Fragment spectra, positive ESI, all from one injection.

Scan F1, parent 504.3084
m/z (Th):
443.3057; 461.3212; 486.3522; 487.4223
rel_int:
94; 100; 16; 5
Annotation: Best ion formula, uncertain: C23H48NNaO7P+. A better scan would help confirm this. Much of the strong signal is not assigned to this ion. RT = 574 s

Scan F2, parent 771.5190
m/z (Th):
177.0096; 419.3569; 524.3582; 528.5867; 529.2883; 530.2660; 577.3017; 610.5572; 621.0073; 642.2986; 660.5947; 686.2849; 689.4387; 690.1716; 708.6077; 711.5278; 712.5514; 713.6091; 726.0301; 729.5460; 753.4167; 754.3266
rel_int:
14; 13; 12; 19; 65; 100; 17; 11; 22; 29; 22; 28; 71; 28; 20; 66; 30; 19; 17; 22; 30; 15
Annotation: Best ion formula, uncertain: C42H76O10P+. RT = 554 s

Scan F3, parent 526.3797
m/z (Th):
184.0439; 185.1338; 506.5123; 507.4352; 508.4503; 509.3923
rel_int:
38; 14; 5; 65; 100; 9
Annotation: The ion is C26H55NO7P+. What was isolated is the M+2 isotope of that ion. RT = 562 s

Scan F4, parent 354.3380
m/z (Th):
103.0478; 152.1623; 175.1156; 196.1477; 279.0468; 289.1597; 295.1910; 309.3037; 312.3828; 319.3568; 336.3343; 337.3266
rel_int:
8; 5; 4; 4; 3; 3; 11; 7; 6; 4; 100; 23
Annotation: Best ion formula, uncertain: C22H44NO2+. Much of the strong signal is not assigned to this ion. RT = 549 s

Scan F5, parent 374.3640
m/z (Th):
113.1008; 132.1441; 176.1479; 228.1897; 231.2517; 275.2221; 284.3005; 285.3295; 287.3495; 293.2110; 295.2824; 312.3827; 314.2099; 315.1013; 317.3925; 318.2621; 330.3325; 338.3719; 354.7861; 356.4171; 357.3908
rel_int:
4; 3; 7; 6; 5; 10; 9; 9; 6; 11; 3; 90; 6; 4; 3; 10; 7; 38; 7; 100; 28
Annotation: Best ion formula, uncertain: C22H48NO3+. This ion alone may not settle the call. Much of the strong signal is not assigned to this ion. RT = 550 s

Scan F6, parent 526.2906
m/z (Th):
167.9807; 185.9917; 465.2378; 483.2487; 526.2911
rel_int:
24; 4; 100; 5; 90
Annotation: Formula candidates: C27H41N3NaO6+ (score 0.12, explains 100%). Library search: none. RT = 574 s

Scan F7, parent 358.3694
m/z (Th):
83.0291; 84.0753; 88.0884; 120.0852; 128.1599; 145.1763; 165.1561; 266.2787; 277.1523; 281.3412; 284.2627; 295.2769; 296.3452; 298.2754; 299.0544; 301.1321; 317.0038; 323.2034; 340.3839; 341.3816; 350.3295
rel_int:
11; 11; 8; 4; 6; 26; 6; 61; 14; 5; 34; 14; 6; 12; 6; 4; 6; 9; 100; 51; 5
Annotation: Best ion formula, uncertain: C22H48NO2+. Much of the strong signal is not assigned to this ion. RT = 544 s

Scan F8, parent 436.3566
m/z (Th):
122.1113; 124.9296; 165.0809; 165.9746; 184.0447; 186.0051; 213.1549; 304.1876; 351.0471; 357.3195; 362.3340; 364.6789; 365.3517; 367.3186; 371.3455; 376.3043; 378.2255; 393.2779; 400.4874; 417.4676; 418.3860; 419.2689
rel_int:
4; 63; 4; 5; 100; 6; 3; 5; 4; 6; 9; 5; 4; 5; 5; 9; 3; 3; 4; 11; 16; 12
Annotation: The ion is C23H51NO4P+. A better scan would help confirm this. RT = 564 s

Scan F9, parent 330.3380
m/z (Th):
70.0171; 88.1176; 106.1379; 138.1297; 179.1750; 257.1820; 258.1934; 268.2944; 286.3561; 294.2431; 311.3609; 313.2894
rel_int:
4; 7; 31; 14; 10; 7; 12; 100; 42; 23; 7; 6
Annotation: Best ion formula, uncertain: C20H44NO2+. Much of the strong signal is not assigned to this ion. RT = 546 s

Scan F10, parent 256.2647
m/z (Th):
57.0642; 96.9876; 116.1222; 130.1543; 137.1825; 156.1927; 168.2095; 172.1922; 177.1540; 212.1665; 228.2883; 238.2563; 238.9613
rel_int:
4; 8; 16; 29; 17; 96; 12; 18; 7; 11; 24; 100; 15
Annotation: Best ion formula, uncertain: C16H34NO+. A better scan would help confirm this. Much of the strong signal is not assigned to this ion. RT = 567 s

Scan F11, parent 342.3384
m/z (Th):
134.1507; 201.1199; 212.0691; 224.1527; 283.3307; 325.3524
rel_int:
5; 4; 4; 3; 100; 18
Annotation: Best ion formula, uncertain: C21H44NO2+. A better scan would help confirm this. Much of the strong signal is not assigned to this ion. RT = 543 s

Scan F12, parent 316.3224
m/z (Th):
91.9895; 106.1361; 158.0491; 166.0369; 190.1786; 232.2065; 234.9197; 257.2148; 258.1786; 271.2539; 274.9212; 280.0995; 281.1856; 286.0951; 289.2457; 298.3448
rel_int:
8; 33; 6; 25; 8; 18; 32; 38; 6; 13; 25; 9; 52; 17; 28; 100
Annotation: Best ion formula, uncertain: C19H42NO2+. Much of the strong signal is not assigned to this ion. RT = 533 s

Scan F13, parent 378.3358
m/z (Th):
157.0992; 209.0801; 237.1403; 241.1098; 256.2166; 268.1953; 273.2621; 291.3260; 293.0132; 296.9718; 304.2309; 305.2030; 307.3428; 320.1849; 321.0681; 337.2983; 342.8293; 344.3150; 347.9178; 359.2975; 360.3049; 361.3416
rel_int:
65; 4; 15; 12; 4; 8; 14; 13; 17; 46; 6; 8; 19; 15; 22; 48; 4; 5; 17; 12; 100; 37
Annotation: Best ion formula, uncertain: C22H45NNaO2+. This ion alone may not settle the call. Much of the strong signal is not assigned to this ion. RT = 573 s

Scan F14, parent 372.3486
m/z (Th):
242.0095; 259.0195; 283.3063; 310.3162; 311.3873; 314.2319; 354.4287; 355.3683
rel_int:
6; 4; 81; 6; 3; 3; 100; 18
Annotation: Best ion formula, uncertain: C22H46NO3+. A better scan would help confirm this. Much of the strong signal is not assigned to this ion. RT = 544 s

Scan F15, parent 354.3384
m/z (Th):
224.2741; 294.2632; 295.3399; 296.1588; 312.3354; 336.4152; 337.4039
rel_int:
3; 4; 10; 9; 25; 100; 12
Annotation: Best ion formula, uncertain: C22H44NO2+. A better scan would help confirm this. Much of the strong signal is not assigned to this ion. RT = 579 s

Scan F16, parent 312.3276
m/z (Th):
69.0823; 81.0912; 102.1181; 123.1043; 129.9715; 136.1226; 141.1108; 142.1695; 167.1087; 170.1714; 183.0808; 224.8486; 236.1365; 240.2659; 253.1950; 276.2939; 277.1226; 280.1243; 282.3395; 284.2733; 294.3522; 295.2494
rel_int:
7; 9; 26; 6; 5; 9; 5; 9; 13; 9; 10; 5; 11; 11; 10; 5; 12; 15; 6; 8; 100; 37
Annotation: Best ion formula, uncertain: C20H42NO+. A better scan would help confirm this. Much of the strong signal is not assigned to this ion. RT = 531 s

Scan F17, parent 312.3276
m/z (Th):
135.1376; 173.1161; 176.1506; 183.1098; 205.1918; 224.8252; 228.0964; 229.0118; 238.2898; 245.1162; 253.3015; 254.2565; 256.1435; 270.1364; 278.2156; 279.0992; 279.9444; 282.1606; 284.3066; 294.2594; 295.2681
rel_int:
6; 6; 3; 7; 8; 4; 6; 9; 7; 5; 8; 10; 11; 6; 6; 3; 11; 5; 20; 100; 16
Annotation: Best ion formula, uncertain: C20H42NO+. A better scan would help confirm this. Much of the strong signal is not assigned to this ion. RT = 561 s

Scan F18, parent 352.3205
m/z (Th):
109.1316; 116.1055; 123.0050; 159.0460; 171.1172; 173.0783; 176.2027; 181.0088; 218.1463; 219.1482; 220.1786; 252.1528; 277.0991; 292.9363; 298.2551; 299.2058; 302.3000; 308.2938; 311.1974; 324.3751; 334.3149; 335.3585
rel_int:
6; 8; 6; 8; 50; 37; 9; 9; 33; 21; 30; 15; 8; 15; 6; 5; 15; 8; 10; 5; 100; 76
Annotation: Best ion formula, uncertain: C20H43NNaO2+. This ion alone may not settle the call. Much of the strong signal is not assigned to this ion. RT = 540 s

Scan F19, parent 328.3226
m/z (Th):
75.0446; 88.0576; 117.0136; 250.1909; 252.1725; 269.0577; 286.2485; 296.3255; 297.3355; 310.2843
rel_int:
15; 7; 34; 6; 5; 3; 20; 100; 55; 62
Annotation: Best ion formula, uncertain: C20H42NO2+. Much of the strong signal is not assigned to this ion. RT = 540 s

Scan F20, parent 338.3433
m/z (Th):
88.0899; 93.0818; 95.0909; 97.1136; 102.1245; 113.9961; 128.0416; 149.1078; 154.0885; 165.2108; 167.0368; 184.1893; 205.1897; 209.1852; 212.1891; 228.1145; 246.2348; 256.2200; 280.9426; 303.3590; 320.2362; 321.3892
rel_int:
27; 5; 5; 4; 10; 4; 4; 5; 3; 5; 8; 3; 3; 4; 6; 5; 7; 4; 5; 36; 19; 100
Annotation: Best ion formula, uncertain: C22H44NO+. A better scan would help confirm this. Much of the strong signal is not assigned to this ion. RT = 562 s

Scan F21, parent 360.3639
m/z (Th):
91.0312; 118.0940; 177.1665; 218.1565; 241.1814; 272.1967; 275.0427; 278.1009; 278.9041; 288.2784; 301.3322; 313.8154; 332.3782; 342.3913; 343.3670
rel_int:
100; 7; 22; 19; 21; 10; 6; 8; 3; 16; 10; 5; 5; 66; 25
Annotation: Best ion formula, uncertain: C25H46N+. A better scan would help confirm this. Much of the strong signal is not assigned to this ion. RT = 560 s

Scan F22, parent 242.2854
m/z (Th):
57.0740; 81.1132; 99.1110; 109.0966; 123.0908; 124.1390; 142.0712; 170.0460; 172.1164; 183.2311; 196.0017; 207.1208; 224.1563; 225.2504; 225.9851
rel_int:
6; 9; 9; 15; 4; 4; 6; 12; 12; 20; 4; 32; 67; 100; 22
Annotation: Best ion formula, uncertain: C16H36N+. Much of the strong signal is not assigned to this ion. RT = 552 s

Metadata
Species: Homo sapiens
MS platform: LTQ Orbitrap Velos
Preparation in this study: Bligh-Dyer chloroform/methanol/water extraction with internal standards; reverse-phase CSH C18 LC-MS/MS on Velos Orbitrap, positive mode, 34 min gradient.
Material: cells
Treatment: viral protein orf9c plasmid
Time: 48 h
Strain: HEK293T
Dataset: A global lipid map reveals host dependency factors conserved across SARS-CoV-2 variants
